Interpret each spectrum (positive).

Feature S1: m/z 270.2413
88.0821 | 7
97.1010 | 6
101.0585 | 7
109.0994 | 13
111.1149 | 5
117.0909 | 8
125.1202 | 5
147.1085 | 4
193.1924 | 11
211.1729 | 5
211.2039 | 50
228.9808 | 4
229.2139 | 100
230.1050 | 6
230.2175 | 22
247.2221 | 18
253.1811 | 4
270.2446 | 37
Ion formula probably C16H32NO2+. (p = 0.84). RT = 422 s

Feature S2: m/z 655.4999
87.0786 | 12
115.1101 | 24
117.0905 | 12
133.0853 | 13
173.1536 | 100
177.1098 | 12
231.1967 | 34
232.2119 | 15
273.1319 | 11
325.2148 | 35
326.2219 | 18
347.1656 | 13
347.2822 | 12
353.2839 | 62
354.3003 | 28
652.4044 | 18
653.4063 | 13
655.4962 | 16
Ion formula probably C34H71O11+. A better scan would help confirm this. (p = 0.77). RT = 420 s.
Structure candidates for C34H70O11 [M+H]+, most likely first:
CCCCCCCCCCCCCCOCCOCCOCCOCCOCCOCCOCCOCCOCCOCCO: 0.10
CCCCCCCCCCCCC(C)OCCOCCOCCOCCOCCOCCOCCOCCOCCOCCO (in silico): 0.03
none of these: 0.87

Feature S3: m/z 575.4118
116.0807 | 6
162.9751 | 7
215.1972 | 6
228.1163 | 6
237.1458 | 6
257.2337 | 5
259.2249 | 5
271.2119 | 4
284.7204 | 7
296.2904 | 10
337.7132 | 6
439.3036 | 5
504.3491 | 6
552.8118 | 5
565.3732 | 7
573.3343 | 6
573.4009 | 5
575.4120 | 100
Ion formula probably C29H60NaO9+. This ion alone may not settle the call. RT = 417 s

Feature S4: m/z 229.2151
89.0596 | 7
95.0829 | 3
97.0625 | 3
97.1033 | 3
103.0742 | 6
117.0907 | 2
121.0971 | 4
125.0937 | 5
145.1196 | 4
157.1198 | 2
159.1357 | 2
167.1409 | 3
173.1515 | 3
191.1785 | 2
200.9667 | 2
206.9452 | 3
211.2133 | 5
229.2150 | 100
Assigned ions: 167.1409 C11H19O+, 103.0742 C5H11O2+. Ion formula probably C14H29O2+. RT = 421 s

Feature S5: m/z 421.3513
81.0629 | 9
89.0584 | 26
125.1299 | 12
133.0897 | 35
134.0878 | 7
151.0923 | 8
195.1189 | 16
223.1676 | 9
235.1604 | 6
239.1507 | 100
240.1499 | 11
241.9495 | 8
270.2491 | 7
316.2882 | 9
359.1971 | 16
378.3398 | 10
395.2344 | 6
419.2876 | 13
Main product ions: 239.1507 C10H23O6+, 223.1676 C14H23O2+. Ion formula probably C23H49O6+. (p = 0.54). RT = 419 s

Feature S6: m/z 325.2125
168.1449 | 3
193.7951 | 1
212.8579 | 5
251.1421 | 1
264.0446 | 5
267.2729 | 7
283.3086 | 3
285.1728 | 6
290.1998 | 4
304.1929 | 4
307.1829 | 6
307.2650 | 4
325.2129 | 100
The ion is C20H30NaO2+. This ion alone may not settle the call. RT = 420 s

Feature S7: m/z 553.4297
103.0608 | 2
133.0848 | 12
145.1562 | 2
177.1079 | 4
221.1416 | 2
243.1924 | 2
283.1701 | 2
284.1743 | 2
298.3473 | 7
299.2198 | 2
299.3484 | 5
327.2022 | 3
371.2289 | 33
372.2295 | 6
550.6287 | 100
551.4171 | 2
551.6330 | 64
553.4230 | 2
Ion formula probably C29H61O9+. Some main peaks are unassigned, so the spectrum may be mixed. RT = 416 s

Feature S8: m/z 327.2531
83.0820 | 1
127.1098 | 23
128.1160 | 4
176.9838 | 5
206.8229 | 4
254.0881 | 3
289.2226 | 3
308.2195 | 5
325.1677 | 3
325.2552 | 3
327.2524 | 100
The ion is C19H35O4+. A better scan would help confirm this. RT = 423 s

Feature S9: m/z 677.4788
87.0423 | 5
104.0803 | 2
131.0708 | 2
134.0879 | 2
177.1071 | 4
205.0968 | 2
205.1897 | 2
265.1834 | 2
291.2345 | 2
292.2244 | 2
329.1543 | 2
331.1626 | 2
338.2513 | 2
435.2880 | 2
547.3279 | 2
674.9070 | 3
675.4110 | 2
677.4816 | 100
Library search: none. No confident formula. Low-mass fragments fit 104.0803 C3H10N3O+, 87.0423 C4H7O2+. RT = 420 s

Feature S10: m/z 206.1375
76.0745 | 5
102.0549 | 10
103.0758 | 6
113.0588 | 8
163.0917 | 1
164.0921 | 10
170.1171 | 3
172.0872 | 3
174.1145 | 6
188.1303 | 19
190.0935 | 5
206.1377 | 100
The ion is C9H20NO4+. A better scan would help confirm this. (p = 0.92). RT = 424 s

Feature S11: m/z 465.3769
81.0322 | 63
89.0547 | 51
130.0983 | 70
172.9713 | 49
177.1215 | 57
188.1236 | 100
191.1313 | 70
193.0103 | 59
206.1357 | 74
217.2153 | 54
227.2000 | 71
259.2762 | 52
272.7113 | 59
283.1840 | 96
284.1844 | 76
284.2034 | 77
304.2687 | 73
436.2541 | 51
Ion formula probably C25H53O7+. A better scan would help confirm this. Some main peaks are unassigned, so the spectrum may be mixed. RT = 419 s

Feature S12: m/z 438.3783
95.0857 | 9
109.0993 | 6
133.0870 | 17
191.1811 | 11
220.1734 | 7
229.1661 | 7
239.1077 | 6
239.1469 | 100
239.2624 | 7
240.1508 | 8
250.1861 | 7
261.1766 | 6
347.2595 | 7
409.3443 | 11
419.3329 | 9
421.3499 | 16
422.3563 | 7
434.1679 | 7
Ion formula probably C23H52NO6+. This ion alone may not settle the call. (p = 0.90). RT = 419 s

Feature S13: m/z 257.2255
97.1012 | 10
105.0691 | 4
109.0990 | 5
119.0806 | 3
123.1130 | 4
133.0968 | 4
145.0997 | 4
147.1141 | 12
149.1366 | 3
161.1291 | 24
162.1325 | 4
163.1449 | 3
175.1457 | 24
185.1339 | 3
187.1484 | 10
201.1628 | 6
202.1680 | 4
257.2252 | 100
Ion formula probably C19H29+. May be an in-source fragment. RT = 419 s

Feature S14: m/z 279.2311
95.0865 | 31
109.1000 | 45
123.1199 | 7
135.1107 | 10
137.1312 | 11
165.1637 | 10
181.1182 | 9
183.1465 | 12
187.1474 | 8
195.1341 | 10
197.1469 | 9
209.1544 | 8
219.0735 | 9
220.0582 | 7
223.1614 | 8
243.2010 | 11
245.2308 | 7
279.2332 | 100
A weak lead: FA 18:3, C18H30O2, [M+H]+. RT = 420 s

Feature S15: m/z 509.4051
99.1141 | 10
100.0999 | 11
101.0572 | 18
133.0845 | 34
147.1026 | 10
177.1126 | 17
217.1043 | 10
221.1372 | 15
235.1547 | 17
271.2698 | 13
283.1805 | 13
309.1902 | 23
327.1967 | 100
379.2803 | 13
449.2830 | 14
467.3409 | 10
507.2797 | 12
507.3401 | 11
Fragments: 309.1902 C14H29O7+, 235.1547 C11H23O5+, 147.1026 C7H15O3+. Ion formula probably C27H57O8+. Some main peaks are unassigned, so the spectrum may be mixed. RT = 417 s

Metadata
Organism: Homo sapiens
MS platform: maXis
Preparation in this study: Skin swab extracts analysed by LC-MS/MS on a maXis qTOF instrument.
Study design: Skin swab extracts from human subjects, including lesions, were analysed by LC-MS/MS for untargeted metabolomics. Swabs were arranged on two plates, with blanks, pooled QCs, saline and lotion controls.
Material: skin swab extract
Title: skin swabs
Tags: skin swabs, lesions
